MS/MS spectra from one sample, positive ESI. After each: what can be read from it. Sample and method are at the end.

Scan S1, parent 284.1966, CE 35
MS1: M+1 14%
strong (>30%): 239.139 [C12H19N2O3+ (loss of C2H7N)]
medium (5-30%): 284.196 [C14H26N3O3+ (precursor)] 267.171 [C14H23N2O3+ (loss of NH3)] 225.985 221.129 [C12H17N2O2+ (loss of C2H9NO)] 193.133 [C11H17N2O+ (loss of C3H9NO2)] 169.856 139.111
Annotation: Best ion formula, uncertain: C14H26N3O3+. Confidence 0.86. It comes off at 1.3 min.

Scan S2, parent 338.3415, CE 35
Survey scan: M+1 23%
strong (>30%): 338.341 [C22H44NO+ (precursor)] 97.102 [C7H13+] 83.086 [C6H11+] 69.071 [C5H9+]
medium (5-30%): 321.315 [C22H41O+ (loss of NH3)] 303.304 215.045 135.117 [C10H15+] 121.101 [C9H13+] 111.117 [C8H15+] 95.086 [C7H11+] 81.070 [C6H9+] 71.086 [C5H11+] 57.071 [C4H9+]
Annotation: C22H44NO+; most likely C22H43NO as [M+H]+. No structure assigned. Class: Fatty Acyls. Confidence 0.94. It comes off at 1.3 min.

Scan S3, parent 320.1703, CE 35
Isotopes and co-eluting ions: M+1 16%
strong (>30%): 99.044 [C5H7O2+ from *CCOC(=O)C=C]
weak (<5%): 128.953 55.019 [C3H3O+]
Annotation: [M+NH4]+ of C14H22O7, probably Tetraethylene glycol diacrylate, C=CC(=O)OCCOCCOCCOCCOC(=O)C=C. Confidence 0.74. It comes off at 1.3 min.
Chance of each structure for C14H22O7 [M+NH4]+: Tetraethylene glycol diacrylate, C=CC(=O)OCCOCCOCCOCCOC(=O)C=C 0.74; none of these 0.26

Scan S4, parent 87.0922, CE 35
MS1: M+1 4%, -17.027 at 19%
strong (>30%): 70.066 [C4H8N+ (loss of NH3)]
medium (5-30%): 87.092 [C4H11N2+ (precursor)]
weak (<5%): 58.066 53.039
Annotation: C4H11N2+; most likely C4H10N2 as [M+H]+. No structure assigned. Confidence 0.85. It comes off at 1.3 min.
Chance of each structure for C4H10N2 [M+H]+: 2-methylprop-1-ene-1,1-diamine, CC(C)=C(N)N 0.11; 1-imino-2-methylpropan-2-amine, CC(C)(N)C=N 0.04; but-3-ene-1,1-diamine, C=CCC(N)N 0.04; 2-(methylideneamino)propan-2-amine, C=NC(C)(C)N 0.04; pyrrolidin-3-amine, NC1CCNC1 0.03; none of these 0.74

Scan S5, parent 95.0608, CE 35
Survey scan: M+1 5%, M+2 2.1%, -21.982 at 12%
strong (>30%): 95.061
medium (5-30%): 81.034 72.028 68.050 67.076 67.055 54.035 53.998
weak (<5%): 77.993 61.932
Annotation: Precursor loses HCN to 68.050. By mass alone: 68.050 C4H6N+. No confident formula. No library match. It comes off at 1.3 min.

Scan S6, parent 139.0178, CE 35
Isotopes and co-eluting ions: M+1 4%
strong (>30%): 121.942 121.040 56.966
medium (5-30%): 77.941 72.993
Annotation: Reads as inorganic or metal-containing ion. Confidence 0.65. It comes off at 1.3 min.

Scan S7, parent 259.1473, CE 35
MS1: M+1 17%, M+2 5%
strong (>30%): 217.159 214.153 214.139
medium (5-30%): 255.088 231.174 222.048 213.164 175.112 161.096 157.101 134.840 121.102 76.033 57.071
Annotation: By mass alone: 157.101 C12H13+, 121.102 C9H13+. No confident formula. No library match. It comes off at 1.3 min.

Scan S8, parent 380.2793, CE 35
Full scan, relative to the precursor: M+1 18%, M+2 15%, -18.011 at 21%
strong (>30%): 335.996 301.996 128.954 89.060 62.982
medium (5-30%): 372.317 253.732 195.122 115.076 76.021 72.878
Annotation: Best ion formula, uncertain: C22H38NO4+. Some main peaks are unassigned, so the spectrum may be mixed. It comes off at 1.4 min.

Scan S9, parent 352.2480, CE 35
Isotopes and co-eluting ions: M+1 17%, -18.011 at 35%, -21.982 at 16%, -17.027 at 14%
strong (>30%): 99.044 [C5H7O2+]
medium (5-30%): 218.034 115.076 [C6H11O2+] 91.055 [C7H7+] 87.045 [C4H7O2+] 81.071 [C6H9+] 69.071 [C5H9+] 67.055 [C5H7+]
weak (<5%): 335.294 301.978 131.086 [C10H11+] 119.086 [C9H11+] 95.086 [C7H11+] 55.019 [C3H3O+]
Annotation: C20H34NO4+; most likely C20H30O4 as [M+NH4]+. No structure assigned. Confidence 0.76. It comes off at 1.4 min.

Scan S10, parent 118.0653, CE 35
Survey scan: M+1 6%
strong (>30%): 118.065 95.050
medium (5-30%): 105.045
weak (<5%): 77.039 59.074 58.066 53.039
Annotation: Best ion formula, uncertain: C8H8N+. It comes off at 1.4 min.

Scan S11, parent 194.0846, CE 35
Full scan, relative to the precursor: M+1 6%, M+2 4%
strong (>30%): 194.085 [C7H16NO3S+ (precursor)] 72.081 [C4H10N+]
medium (5-30%): 147.080 135.044 123.011 [C3H7O3S+ (loss of C4H9N)] 71.074
weak (<5%): 164.037 149.060 148.112 141.021 70.066 59.050 58.066 [C3H8N+]
Annotation: Best ion formula, uncertain: C7H16NO3S+. Confidence 0.77. It comes off at 1.4 min.

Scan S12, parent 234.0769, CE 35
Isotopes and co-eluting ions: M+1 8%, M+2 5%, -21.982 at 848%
strong (>30%): 234.077 [C7H17NNaO4S+ (precursor)] 144.993 [C3H6NaO3S+ (loss of C4H11NO)]
medium (5-30%): 210.899 187.883 178.123 112.074 [C4H11NNaO+]
weak (<5%): 218.154 217.107 186.019 163.003 57.071
Annotation: Tentatively C[N+](C)(CCO)CCCS(=O)(=O)[O-] (C7H17NO4S, [M+Na]+). Confidence 0.54. It comes off at 1.5 min.
Chance of each structure for C7H17NO4S [M+Na]+: C[N+](C)(CCO)CCCS(=O)(=O)[O-] 0.54; none of these 0.46

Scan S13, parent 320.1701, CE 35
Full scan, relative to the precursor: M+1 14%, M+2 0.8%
strong (>30%): 99.044 [C5H7O2+ from *CCOC(=O)C=C]
weak (<5%): 55.019 [C3H3O+]
Annotation: [M+NH4]+ of C14H22O7, probably Tetraethylene glycol diacrylate, C=CC(=O)OCCOCCOCCOCCOC(=O)C=C. Confidence 0.74. It comes off at 1.5 min.
Chance of each structure for C14H22O7 [M+NH4]+: Tetraethylene glycol diacrylate, C=CC(=O)OCCOCCOCCOCCOC(=O)C=C 0.74; none of these 0.26

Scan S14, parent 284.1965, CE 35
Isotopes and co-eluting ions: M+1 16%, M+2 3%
strong (>30%): 239.139 [C12H19N2O3+ (loss of C2H7N)]
medium (5-30%): 261.982 261.132 221.259 221.247 221.129 [C12H17N2O2+ (loss of C2H9NO)] 193.133 [C11H17N2O+ (loss of C3H9NO2)] 158.198 126.090 90.890 89.060 83.117 81.071 [C6H9+] 57.071 [C4H9+]
Annotation: Best ion formula, uncertain: C14H26N3O3+. Confidence 0.61. It comes off at 1.5 min.

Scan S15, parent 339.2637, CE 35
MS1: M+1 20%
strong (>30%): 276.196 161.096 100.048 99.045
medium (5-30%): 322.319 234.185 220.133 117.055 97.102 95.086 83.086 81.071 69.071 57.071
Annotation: By mass alone: 117.055 C5H9O3+, 99.045 C5H7O2+, 97.102 C7H13+, 95.086 C7H11+, 83.086 C6H11+, 81.071 C6H9+. No confident formula. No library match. It comes off at 1.5 min.

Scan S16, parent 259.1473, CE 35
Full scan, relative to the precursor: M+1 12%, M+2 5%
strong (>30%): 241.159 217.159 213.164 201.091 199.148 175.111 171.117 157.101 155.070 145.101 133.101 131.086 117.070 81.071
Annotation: By mass alone: 171.117 C13H15+, 157.101 C12H13+, 145.101 C11H13+, 133.101 C10H13+, 131.086 C10H11+, 117.070 C9H9+, 81.071 C6H9+. No confident formula. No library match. It comes off at 1.5 min.

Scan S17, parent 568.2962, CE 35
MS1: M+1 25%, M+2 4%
strong (>30%): 99.045 [C5H7O2+]
medium (5-30%): 55.019 [C3H3O+]
weak (<5%): 347.170
Annotation: C25H46NO13+; most likely C25H42O13 as [M+NH4]+. No structure assigned. Confidence 0.86. It comes off at 1.5 min.

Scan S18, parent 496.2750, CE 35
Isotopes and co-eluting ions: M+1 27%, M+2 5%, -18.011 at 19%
strong (>30%): 496.274 [C22H42NO11+ (precursor)] 433.206 217.107 [C10H17O5+] 173.081 [C8H13O4+] 155.070 [C8H11O3+] 99.044 [C5H7O2+]
medium (5-30%): 461.200 451.217 [C20H35O11+ (loss of C2H7N)] 345.155 323.170 235.117 [C10H19O6+] 217.260 111.044 [C6H7O2+] 89.060 [C4H9O2+]
Annotation: Best ion formula, uncertain: C22H42NO11+. Confidence 0.53. It comes off at 1.5 min.

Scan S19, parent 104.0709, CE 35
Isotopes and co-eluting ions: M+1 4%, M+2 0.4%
strong (>30%): 104.071 [C4H10NO2+ (precursor)] 86.061 [C4H8NO+ (loss of H2O)]
medium (5-30%): 62.930 58.066 [C3H8N+ (loss of CH2O2)] 57.034 [C3H5O+ (loss of CH5NO)]
weak (<5%): 60.081 [C3H10N+ (loss of CO2)]
Annotation: [M+H]+ of C4H9NO2, probably 3-aminoisobutanoic acid, CC(CN)C(=O)O. Confidence 0.80. It comes off at 1.6 min.
Chance of each structure for C4H9NO2 [M+H]+: 3-aminoisobutanoic acid, CC(CN)C(=O)O 0.80; none of these 0.20

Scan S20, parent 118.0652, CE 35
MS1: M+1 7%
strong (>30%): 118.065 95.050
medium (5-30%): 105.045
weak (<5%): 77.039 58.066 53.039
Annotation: Best ion formula, uncertain: C8H8N+. It comes off at 1.6 min.

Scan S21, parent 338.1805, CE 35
strong (>30%): 99.044 [C5H7O2+]
medium (5-30%): 117.055 [C5H9O3+]
weak (<5%): 321.315 321.154 303.304 97.102 95.086 83.086 [C6H11+] 81.070 71.086 69.071 [C5H9+] 59.050 57.071 55.019
Annotation: Tentatively C=CC(=O)OCCOCCOCCOCCOCCC(=O)O (C14H24O8, [M+NH4]+). Class: Carboxylic acids and derivatives. Confidence 0.66. The spectrum may be mixed. It comes off at 1.6 min.
Chance of each structure for C14H24O8 [M+NH4]+: C=CC(=O)OCCOCCOCCOCCOCCC(=O)O 0.66; C=C1C(=O)OCCOCCOCCOCCOCCOC1O (in silico) 0.03; none of these 0.31

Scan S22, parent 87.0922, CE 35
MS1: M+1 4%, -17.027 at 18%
strong (>30%): 70.066 [C4H8N+ (loss of NH3)]
medium (5-30%): 87.092 [C4H11N2+ (precursor)]
weak (<5%): 58.066 53.039
Annotation: C4H11N2+; most likely C4H10N2 as [M+H]+. No structure assigned. Confidence 0.87. It comes off at 1.7 min.

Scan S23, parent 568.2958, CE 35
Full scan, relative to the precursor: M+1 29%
strong (>30%): 99.044 [C5H7O2+]
weak (<5%): 347.171 55.019 [C3H3O+]
Annotation: C25H46NO13+; most likely C25H42O13 as [M+NH4]+. No structure assigned. Confidence 0.86. It comes off at 1.7 min.

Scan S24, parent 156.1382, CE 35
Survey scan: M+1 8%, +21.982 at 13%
strong (>30%): 156.138 [C9H18NO+ (precursor)] 58.066 [C3H8N+ (loss of C6H10O)]
medium (5-30%): 83.050 [C5H7O+ (loss of C4H11N)]
weak (<5%): 114.092 113.107 86.097 69.070 55.055
Annotation: [M+H]+ of C9H17NO, probably Triacetonamine, CC1(C)CC(=O)CC(C)(C)N1. Class: Piperidines. Confidence 0.83. It comes off at 1.7 min.
Chance of each structure for C9H17NO [M+H]+: Triacetonamine, CC1(C)CC(=O)CC(C)(C)N1 0.83; none of these 0.17

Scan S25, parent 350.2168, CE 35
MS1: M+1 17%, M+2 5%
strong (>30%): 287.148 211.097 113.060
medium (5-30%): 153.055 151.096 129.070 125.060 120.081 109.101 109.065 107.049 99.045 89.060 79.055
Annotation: By mass alone: 129.070 C10H9+, 125.060 C7H9O2+, 120.081 C8H10N+, 113.060 C6H9O2+, 109.101 C8H13+, 109.065 C7H9O+, 107.049 C7H7O+, 99.045 C5H7O2+, 89.060 C4H9O2+, 79.055 C6H7+. No confident formula. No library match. It comes off at 1.8 min.

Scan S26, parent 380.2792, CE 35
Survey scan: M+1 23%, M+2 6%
strong (>30%): 218.929 195.123 129.070 [C10H9+] 99.045 [C5H7O2+] 95.086 [C7H11+] 91.055 [C7H7+] 81.070 [C6H9+]
medium (5-30%): 155.070 [C8H11O3+] 131.086 [C10H11+] 128.954 107.086 [C8H11+] 93.070 [C7H9+] 87.045 [C4H7O2+] 59.061
Annotation: C22H38NO4+; most likely C22H34O4 as [M+NH4]+. No structure assigned. Confidence 0.84. It comes off at 1.8 min.
Chance of each structure for C22H34O4 [M+NH4]+: CCCCCC(C)(O)C=CC#CC=CC=CC(O)C(O)CCCC(C)=O 0.05; none of these 0.95

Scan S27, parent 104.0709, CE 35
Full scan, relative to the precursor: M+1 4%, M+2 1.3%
strong (>30%): 104.071 [C4H10NO2+ (precursor)] 86.061 [C4H8NO+ (loss of H2O)] 57.034 [C3H5O+ (loss of CH5NO)]
medium (5-30%): 62.930 58.066 [C3H8N+ (loss of CH2O2)]
Annotation: [M+H]+ of C4H9NO2, probably 3-aminoisobutanoic acid, CC(CN)C(=O)O. Confidence 0.80. It comes off at 1.8 min.
Chance of each structure for C4H9NO2 [M+H]+: 3-aminoisobutanoic acid, CC(CN)C(=O)O 0.80; none of these 0.20

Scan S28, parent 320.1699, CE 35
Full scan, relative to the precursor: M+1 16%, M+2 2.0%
strong (>30%): 99.044 [C5H7O2+ from *CCOC(=O)C=C]
weak (<5%): 320.170 [C14H26NO7+ (precursor)] 72.045 55.019 [C3H3O+]
Annotation: [M+NH4]+ of C14H22O7, probably Tetraethylene glycol diacrylate, C=CC(=O)OCCOCCOCCOCCOC(=O)C=C. Confidence 0.74. It comes off at 1.9 min.
Chance of each structure for C14H22O7 [M+NH4]+: Tetraethylene glycol diacrylate, C=CC(=O)OCCOCCOCCOCCOC(=O)C=C 0.74; none of these 0.26

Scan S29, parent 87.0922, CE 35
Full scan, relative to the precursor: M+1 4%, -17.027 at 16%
strong (>30%): 87.092 [C4H11N2+ (precursor)] 70.066 [C4H8N+ (loss of NH3)]
weak (<5%): 58.066 53.039
Annotation: C4H11N2+; most likely C4H10N2 as [M+H]+. No structure assigned. Confidence 0.85. It comes off at 1.9 min.
Chance of each structure for C4H10N2 [M+H]+: 2-methylprop-1-ene-1,1-diamine, CC(C)=C(N)N 0.11; 1-imino-2-methylpropan-2-amine, CC(C)(N)C=N 0.04; but-3-ene-1,1-diamine, C=CCC(N)N 0.04; 2-(methylideneamino)propan-2-amine, C=NC(C)(C)N 0.04; pyrrolidin-3-amine, NC1CCNC1 0.03; none of these 0.74

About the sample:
Instrument: Q Exactive
Sample metadata: method: HILIC positive mode DDA; run type: pooled QC; material: Marine particulate matter; chromatography: HILIC; SeQuant ZIC- pHILIC (150 x 2.1mm,5um)
Title: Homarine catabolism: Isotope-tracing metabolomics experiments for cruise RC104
